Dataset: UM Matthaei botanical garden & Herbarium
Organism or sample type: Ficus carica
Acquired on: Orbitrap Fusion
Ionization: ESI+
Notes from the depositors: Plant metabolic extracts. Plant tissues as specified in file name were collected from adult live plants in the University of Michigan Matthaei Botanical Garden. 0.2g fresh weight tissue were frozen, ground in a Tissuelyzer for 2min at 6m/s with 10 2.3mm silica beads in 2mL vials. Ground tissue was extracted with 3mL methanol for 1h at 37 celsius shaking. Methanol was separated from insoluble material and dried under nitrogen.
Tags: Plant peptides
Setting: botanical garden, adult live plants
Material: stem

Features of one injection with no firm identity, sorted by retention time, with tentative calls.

{"spectrum_id": "S1", "prec_mz": 592.3899, "charge_state": "1+", "rt_s": 252, "mz_values": [87.0444, 89.0600, 133.0858, 136.1071, 177.1121, 245.0192, 433.1610, 522.7708, 547.3301, 592.3869], "intensity_values": [8, 100, 85, 7, 28, 7, 7, 8, 15, 17], "annotation": ["C4H7O2+", "C4H9O2+", "C6H13O3+", "", "C8H17O4+", "", "", "", "C24H51O13+ (C2H7N lost)", "precursor"]}
Annotation: Likely formula C26H54O13 ([M+NH4]+, ion C26H58NO13+). Class: Organooxygen compounds.
Possible structures for C26H54O13 [M+NH4]+ (probability): CCOCCOCCOCCOCCOCCOCCOCCOCCOCCOCCOCCOCCO (0.43); OCCOCCOCCOCCOCCOCCCCOCCOCCOCCOCCOCCOCCO (0.05); something else (0.52)

{"spectrum_id": "S2", "prec_mz": 547.3323, "charge_state": "1+", "rt_s": 253, "mz_values": [87.0444, 89.0601, 107.0260, 133.0857, 166.0411, 177.1120, 414.7799, 468.8776], "intensity_values": [10, 100, 4, 66, 4, 14, 5, 4], "annotation": ["C4H7O2+", "C4H9O2+ (*CCOCCO)", "", "C6H13O3+ (*CCOCCOCCO)", "", "C8H17O4+ (*CCOCCOCCOCCO)", "", ""]}
Annotation: [M+H]+ of C24H50O13, probably dodecaethylene glycol, OCCOCCOCCOCCOCCOCCOCCOCCOCCOCCOCCOCCO. Class: Organooxygen compounds.
Possible structures for C24H50O13 [M+H]+ (probability): dodecaethylene glycol, OCCOCCOCCOCCOCCOCCOCCOCCOCCOCCOCCOCCO (0.83); something else (0.17)

{"spectrum_id": "S3", "prec_mz": 676.2962, "charge_state": "1+", "rt_s": 254, "mz_values": [149.0596, 153.0908, 177.0544, 181.0859, 209.0805, 210.0889, 337.2240, 337.2608, 337.3066, 387.1419], "intensity_values": [17, 7, 18, 29, 100, 5, 9, 10, 7, 14], "annotation": ["C9H9O2+", "C9H13O2+", "C10H9O3+", "C10H13O3+", "C11H13O4+", "", "", "C20H35NO3+•", "", ""]}
Annotation: Likely formula C34H42O13 ([M+NH4]+, ion C34H46NO13+).

{"spectrum_id": "S4", "prec_mz": 546.3495, "charge_state": "1+", "rt_s": 257, "mz_values": [86.0968, 187.1441, 199.1803, 215.1389, 219.1343, 227.1746, 328.2227, 337.2220, 337.2568, 413.3077], "intensity_values": [32, 27, 17, 100, 9, 19, 61, 13, 11, 7], "annotation": ["C5H12N+", "C9H19N2O2+", "C11H23N2O+", "C10H19N2O3+", "C9H19N2O4+", "C12H23N2O2+", "C16H30N3O4+", "", "", ""]}
Annotation: Tentative composition C25H48N5O8+. Class: Carboxylic acids and derivatives.

{"spectrum_id": "S5", "prec_mz": 407.2285, "charge_state": "1+", "rt_s": 258, "mz_values": [86.0969, 120.0808, 166.0860, 196.1440, 197.1281, 214.1543, 224.1389, 225.1234, 242.1498, 389.2159], "intensity_values": [18, 54, 100, 57, 55, 52, 40, 11, 17, 31], "annotation": ["C5H12N+", "C8H10N+", "C9H12NO2+", "C10H18N3O+", "C10H17N2O2+", "C10H20N3O2+ (C10H11NO3 lost)", "C11H18N3O2+ (C9H13NO3 lost)", "C11H17N2O3+ (C9H14N2O2 lost)", "C11H20N3O3+ (C9H11NO2 lost)", ""]}
Annotation: Tentatively Gln-Ile-Phe, CCC(C)C(NC(=O)C(N)CCC(N)=O)C(=O)NC(Cc1ccccc1)C(=O)O or a related isomer (C20H30N4O5, [M+H]+). Class: Polypeptides.
Possible structures for C20H30N4O5 [M+H]+ (probability): Gln-Ile-Phe, CCC(C)C(NC(=O)C(N)CCC(N)=O)C(=O)NC(Cc1ccccc1)C(=O)O (0.25); Gln-Leu-Phe, CC(C)CC(NC(=O)C(N)CCC(N)=O)C(=O)NC(Cc1ccccc1)C(=O)O (0.08); something else (0.67)

{"spectrum_id": "S6", "prec_mz": 429.3068, "charge_state": "1+", "rt_s": 258, "mz_values": [72.0813, 86.0968, 136.0753, 171.1488, 199.1436, 199.1802, 203.1385, 227.1749, 231.1698, 337.2620], "intensity_values": [46, 100, 8, 37, 51, 87, 63, 79, 38, 10], "annotation": ["C4H10N+", "C5H12N+", "C8H10NO+", "C9H19N2O+", "C10H19N2O2+", "C11H23N2O+", "C9H19N2O3+", "C12H23N2O2+", "C11H23N2O3+ (C10H18N2O2 lost)", "C20H35NO3+•"]}
Annotation: Likely formula C21H40N4O5 ([M+H]+, ion C21H41N4O5+).

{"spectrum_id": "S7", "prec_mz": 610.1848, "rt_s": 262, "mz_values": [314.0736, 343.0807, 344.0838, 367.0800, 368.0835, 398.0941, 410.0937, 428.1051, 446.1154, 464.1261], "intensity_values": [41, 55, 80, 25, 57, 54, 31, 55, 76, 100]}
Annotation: Tentative composition C28H33O15+. The selected precursor is its M+1 isotope peak.

{"spectrum_id": "S8", "prec_mz": 401.2758, "charge_state": "1+", "rt_s": 265, "mz_values": [86.0968, 129.1021, 157.0968, 225.1587, 245.1854, 270.1811], "intensity_values": [100, 22, 24, 5, 41, 10], "annotation": ["C5H12N+", "C6H13N2O+", "C7H13N2O2+", "C12H21N2O2+ (C7H16N2O3 lost)", "C12H25N2O3+ (C7H12N2O2 lost)", "C13H24N3O3+ (C6H13NO2 lost)"]}
Annotation: Likely formula C19H36N4O5 ([M+H]+, ion C19H37N4O5+).
